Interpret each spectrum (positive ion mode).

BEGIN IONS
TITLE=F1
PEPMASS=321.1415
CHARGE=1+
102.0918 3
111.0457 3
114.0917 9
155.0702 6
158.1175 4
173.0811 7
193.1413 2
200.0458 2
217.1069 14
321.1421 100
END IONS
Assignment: Tentative composition C14H22N2NaO5+. Another ion of the same compound would help confirm this. Confidence 0.80. RT = 2.0 min.
Peak assignments: 102.0918 C5H12NO+; 114.0917 C6H12NO+; 158.1175 C8H16NO2+; 217.1069 C10H17O5+; 321.1421 precursor

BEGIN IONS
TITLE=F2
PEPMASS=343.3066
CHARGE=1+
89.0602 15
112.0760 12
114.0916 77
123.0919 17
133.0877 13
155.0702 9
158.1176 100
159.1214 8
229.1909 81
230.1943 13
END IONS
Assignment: Low-mass fragments fit 123.0919 C7H11N2+, 89.0602 C4H9O2+. RT = 2.0 min

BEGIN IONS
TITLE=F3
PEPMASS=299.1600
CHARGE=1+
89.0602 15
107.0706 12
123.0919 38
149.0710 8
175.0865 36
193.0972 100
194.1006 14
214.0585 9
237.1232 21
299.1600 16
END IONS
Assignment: Tentative composition C14H23N2O5+. Confidence 0.81. RT = 2.0 min.
Peak assignments: 89.0602 C4H9O2+; 107.0706 C4H11O3+; 123.0919 C7H11N2+; 193.0972 C10H13N2O2+; 237.1232 C12H17N2O3+ (loss of C2H6O2); 299.1600 precursor

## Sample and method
Species: Homo sapiens
Instrument: Q Exactive
Study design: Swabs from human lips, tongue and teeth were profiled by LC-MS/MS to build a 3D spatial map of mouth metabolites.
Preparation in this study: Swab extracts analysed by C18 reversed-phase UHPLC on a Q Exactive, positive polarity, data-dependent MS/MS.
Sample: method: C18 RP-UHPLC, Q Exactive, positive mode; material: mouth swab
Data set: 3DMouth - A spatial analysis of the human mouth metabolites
